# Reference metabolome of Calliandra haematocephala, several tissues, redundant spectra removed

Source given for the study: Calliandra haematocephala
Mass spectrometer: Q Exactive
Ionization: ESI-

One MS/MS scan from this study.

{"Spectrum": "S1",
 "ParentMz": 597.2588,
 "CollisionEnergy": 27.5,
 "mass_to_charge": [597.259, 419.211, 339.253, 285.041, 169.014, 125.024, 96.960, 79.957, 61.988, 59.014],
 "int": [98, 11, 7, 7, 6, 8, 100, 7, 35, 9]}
Low-mass fragments fit 125.024 C6H5O3-, 59.014 C2H3O2-. Formula: undetermined. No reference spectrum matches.
